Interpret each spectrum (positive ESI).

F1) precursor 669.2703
227.1414=16;
337.1049=31;
353.0990=28;
429.1872=11 [C22H30NaO7+];
489.2093=18 [C24H34NaO9+ (C6H12O6 lost)];
549.2286=30;
550.2315=11;
609.2518=58 [C28H42NaO13+ (C2H4O2 lost)];
610.2546=21;
669.2719=100 [C30H46NaO15+ precursor]
What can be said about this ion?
Best ion formula, uncertain: C30H46NaO15+. A better scan would help confirm this. It comes off at 317 s.

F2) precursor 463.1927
133.1002=2;
149.0596=2 [C9H9O2+];
233.0781=6 [C11H14NaO4+];
261.1111=2;
347.1109=20 [C16H20NaO7+ (C6H12O2 lost)];
348.1112=4;
461.2063=2;
461.2514=4;
461.2950=4;
463.1936=100 [C22H32NaO9+ precursor]
What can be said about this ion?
Likely formula C22H32O9 ([M+Na]+, ion C22H32NaO9+). It comes off at 321 s.

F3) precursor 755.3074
195.1181=4 [C15H15+];
253.1578=12;
313.1807=9;
515.2254=5 [C26H36NaO9+];
575.2506=11;
635.2681=17;
636.2715=5;
695.2874=48 [C32H48NaO15+ (C2H4O2 lost)];
696.2933=19;
755.3093=100 [C34H52NaO17+ precursor]
What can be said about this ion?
Best ion formula, uncertain: C34H52NaO17+. It comes off at 329 s.

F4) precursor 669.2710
335.1915=17;
353.1950=54;
355.2412=19;
371.2089=87;
489.2069=19 [C24H34NaO9+ (C6H12O6 lost)];
549.2310=37;
609.2493=62 [C28H42NaO13+ (C2H4O2 lost)];
610.2554=21;
667.3230=33;
669.2726=100 [C30H46NaO15+ precursor]
Annotation?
Likely formula C30H46O15 ([M+Na]+, ion C30H46NaO15+). It comes off at 331 s.

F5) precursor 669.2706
335.1850=13;
337.1032=22;
353.1999=33 [C19H29O6+];
371.2109=61 [C19H31O7+];
489.2115=14 [C24H34NaO9+ (C6H12O6 lost)];
549.2296=28;
609.2518=49 [C28H42NaO13+ (C2H4O2 lost)];
610.2490=13;
667.3278=21;
669.2710=100 [C30H46NaO15+ precursor]
Best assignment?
Likely formula C30H46O15 ([M+Na]+, ion C30H46NaO15+). A better scan would help confirm this. It comes off at 332 s.

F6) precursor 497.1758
105.0315=6 [C5H6NaO+];
133.0868=5 [C6H13O3+];
233.0711=7;
261.1084=42 [C13H18NaO4+];
262.1111=6;
263.0793=4 [C10H15O8+];
267.0547=5;
289.1039=4 [C14H18NaO5+];
495.2873=5;
497.1783=100 [C25H30NaO9+ precursor]
What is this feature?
Likely formula C25H30O9 ([M+Na]+, ion C25H30NaO9+). Likely class: Benzene and substituted derivatives. A better scan would help confirm this. It comes off at 336 s.

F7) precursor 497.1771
133.0877=4 [C6H13O3+];
149.0605=3 [C9H9O2+];
215.0295=3 [C10H8NaO4+];
233.0780=12 [C11H14NaO4+];
261.1070=19;
262.1142=3;
277.0687=5;
381.0936=9 [C19H18NaO7+ (C6H12O2 lost)];
382.0958=4;
497.1769=100 [C25H30NaO9+ precursor]
What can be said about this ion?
Likely formula C25H30O9 ([M+Na]+, ion C25H30NaO9+). Likely class: Benzene and substituted derivatives. A better scan would help confirm this. It comes off at 336 s.

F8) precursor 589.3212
125.0952=32 [C8H13O+];
171.1015=25 [C9H15O3+];
189.1093=40;
213.1113=34 [C11H17O4+];
227.1265=100 [C12H19O4+];
261.1081=24;
383.2014=31;
397.2206=28 [C21H33O7+ (C8H16O5 lost)];
401.2180=55 [C20H33O8+ (C9H16O4 lost)];
415.2341=31 [C21H35O8+ (C8H14O4 lost)]
What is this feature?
Best ion formula, uncertain: C29H49O12+. It comes off at 340 s.

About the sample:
Organism: Homo sapiens
Acquired on: maXis
Preparation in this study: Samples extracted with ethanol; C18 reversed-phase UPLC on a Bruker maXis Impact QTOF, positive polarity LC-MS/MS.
This injection: material: skin swab; method: C18 RP-UPLC maXis Impact positive mode; clinical group: healthy late preterm infant
Repository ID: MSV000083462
